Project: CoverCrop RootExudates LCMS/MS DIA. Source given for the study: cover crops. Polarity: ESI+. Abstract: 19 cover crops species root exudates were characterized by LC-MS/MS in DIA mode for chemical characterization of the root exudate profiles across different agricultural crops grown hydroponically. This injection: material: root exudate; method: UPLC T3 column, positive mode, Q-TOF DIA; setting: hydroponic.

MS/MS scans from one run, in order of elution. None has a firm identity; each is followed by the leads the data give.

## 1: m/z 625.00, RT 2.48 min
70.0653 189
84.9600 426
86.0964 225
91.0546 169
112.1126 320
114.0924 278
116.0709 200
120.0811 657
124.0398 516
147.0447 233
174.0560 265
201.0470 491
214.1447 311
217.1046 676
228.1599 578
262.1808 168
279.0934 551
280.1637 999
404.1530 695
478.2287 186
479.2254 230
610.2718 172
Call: Reads as inorganic or metal-containing ion. This scan alone may not settle the call. Estimated probability 0.78.

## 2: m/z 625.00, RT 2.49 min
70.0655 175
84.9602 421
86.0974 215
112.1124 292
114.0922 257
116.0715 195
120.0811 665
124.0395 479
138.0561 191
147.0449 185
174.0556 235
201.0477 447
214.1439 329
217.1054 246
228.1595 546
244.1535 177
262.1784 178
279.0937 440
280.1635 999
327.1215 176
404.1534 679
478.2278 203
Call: Reads as inorganic or metal-containing ion. This scan alone may not settle the call. Estimated probability 0.78.

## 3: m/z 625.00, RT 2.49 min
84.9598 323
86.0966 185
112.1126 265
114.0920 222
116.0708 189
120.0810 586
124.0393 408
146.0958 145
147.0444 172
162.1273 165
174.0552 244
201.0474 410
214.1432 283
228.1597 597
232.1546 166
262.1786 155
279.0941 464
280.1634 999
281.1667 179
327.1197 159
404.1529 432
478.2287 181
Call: Reads as inorganic or metal-containing ion. This scan alone may not settle the call. Estimated probability 0.78.

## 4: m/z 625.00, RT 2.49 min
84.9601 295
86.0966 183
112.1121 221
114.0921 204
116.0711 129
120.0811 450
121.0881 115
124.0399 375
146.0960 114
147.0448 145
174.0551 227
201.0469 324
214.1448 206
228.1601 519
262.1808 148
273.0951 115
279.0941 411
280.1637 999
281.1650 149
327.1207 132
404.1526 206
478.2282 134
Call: Reads as inorganic or metal-containing ion. This scan alone may not settle the call. Estimated probability 0.78.

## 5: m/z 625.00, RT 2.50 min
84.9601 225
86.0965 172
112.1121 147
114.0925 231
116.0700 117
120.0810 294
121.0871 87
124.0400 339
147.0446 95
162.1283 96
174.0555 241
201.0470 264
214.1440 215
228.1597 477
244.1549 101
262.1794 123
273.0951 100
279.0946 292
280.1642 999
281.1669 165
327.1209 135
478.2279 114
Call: Reads as inorganic or metal-containing ion. This scan alone may not settle the call. Estimated probability 0.78.

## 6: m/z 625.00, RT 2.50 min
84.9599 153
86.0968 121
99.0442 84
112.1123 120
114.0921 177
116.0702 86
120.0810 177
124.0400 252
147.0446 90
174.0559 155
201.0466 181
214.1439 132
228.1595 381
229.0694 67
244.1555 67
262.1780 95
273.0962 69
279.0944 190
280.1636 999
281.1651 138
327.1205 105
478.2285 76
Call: Reads as inorganic or metal-containing ion. This scan alone may not settle the call. Estimated probability 0.78.

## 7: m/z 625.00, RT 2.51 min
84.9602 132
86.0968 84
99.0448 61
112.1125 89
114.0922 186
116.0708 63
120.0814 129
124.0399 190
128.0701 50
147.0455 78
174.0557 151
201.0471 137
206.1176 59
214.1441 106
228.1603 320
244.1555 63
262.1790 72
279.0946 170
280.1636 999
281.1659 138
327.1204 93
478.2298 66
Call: Reads as inorganic or metal-containing ion. This scan alone may not settle the call. Estimated probability 0.78.

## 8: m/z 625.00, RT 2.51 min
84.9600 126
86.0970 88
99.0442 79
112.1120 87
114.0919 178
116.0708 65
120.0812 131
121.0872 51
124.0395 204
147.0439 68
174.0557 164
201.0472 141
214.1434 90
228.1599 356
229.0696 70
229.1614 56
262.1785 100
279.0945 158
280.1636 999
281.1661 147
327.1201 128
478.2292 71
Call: Reads as inorganic or metal-containing ion. This scan alone may not settle the call. Estimated probability 0.78.

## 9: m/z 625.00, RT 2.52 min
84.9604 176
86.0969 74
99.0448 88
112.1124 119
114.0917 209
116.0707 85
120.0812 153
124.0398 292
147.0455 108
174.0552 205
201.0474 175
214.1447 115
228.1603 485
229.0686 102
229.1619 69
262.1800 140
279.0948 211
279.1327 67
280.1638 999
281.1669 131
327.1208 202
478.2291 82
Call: Reads as inorganic or metal-containing ion. This scan alone may not settle the call. Estimated probability 0.78.

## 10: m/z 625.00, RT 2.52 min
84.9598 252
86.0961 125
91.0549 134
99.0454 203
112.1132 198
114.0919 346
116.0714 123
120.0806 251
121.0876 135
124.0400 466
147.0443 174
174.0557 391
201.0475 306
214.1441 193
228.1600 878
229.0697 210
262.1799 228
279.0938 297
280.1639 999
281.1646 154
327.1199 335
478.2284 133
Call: Reads as inorganic or metal-containing ion. This scan alone may not settle the call. Estimated probability 0.78.

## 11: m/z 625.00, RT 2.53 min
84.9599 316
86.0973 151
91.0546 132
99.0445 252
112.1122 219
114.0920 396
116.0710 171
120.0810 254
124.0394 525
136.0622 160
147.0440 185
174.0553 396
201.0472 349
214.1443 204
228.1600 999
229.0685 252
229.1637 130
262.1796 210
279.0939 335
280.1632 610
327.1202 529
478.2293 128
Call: Reads as inorganic or metal-containing ion. This scan alone may not settle the call. Estimated probability 0.78.

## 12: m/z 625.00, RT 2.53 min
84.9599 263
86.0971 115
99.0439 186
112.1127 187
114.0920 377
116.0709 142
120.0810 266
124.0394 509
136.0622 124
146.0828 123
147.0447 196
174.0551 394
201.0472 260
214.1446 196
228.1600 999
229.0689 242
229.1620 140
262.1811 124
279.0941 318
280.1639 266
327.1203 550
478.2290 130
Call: Reads as inorganic or metal-containing ion. This scan alone may not settle the call. Estimated probability 0.78.

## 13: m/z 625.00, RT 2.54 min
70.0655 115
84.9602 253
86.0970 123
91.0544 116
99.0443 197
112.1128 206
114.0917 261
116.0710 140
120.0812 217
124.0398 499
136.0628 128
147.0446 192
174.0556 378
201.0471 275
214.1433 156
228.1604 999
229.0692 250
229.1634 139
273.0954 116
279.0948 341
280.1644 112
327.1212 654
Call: Reads as inorganic or metal-containing ion. This scan alone may not settle the call. Estimated probability 0.78.

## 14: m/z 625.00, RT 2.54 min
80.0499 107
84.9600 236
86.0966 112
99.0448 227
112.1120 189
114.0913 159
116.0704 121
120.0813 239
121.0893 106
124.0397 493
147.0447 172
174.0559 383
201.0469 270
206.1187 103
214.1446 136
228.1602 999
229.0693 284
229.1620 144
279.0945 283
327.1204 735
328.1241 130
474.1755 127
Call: Reads as inorganic or metal-containing ion. This scan alone may not settle the call. Estimated probability 0.78.

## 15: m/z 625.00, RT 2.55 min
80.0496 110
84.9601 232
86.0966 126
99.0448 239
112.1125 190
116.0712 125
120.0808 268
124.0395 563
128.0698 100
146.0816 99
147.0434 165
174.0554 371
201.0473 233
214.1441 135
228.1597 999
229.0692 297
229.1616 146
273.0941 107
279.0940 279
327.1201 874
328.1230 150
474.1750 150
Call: Reads as inorganic or metal-containing ion. This scan alone may not settle the call. Estimated probability 0.78.

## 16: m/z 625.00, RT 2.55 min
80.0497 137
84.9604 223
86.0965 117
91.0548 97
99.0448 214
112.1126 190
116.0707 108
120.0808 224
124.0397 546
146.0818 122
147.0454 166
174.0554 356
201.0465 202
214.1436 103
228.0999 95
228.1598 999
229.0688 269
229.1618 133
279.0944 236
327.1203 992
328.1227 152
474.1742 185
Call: Reads as inorganic or metal-containing ion. This scan alone may not settle the call. Estimated probability 0.78.

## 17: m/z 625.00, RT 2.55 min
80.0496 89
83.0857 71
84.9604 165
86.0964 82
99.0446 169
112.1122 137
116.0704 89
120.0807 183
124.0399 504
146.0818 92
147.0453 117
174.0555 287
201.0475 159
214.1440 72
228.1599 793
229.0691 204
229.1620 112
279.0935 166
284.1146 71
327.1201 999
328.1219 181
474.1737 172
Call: Reads as inorganic or metal-containing ion. This scan alone may not settle the call. Estimated probability 0.78.

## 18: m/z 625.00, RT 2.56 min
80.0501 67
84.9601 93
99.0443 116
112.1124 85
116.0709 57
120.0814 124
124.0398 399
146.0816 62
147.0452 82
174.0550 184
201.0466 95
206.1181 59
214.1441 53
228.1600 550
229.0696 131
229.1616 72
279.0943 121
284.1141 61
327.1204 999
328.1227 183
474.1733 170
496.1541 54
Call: Reads as inorganic or metal-containing ion. This scan alone may not settle the call. Estimated probability 0.78.

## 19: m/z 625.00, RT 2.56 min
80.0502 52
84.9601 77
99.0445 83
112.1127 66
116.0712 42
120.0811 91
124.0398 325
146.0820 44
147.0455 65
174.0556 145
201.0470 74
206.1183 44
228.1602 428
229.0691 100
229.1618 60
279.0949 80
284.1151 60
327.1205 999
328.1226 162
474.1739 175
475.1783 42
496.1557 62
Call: Reads as inorganic or metal-containing ion. This scan alone may not settle the call. Estimated probability 0.78.

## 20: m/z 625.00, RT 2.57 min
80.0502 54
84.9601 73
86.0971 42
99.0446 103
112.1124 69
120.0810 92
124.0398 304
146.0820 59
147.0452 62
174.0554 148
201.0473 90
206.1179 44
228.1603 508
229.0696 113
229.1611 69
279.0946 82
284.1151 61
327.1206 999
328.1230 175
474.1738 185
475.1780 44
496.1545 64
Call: Reads as inorganic or metal-containing ion. This scan alone may not settle the call. Estimated probability 0.78.

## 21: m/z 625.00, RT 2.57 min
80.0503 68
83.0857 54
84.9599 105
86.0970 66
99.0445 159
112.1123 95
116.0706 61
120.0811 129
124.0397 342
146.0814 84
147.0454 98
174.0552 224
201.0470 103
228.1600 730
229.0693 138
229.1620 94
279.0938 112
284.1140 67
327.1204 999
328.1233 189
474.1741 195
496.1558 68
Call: Reads as inorganic or metal-containing ion. This scan alone may not settle the call. Estimated probability 0.78.

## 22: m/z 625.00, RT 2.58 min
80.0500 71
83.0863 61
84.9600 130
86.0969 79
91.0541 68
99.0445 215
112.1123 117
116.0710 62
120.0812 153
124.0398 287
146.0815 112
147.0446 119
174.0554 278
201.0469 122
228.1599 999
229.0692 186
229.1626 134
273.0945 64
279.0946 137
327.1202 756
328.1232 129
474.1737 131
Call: Reads as inorganic or metal-containing ion. This scan alone may not settle the call. Estimated probability 0.78.
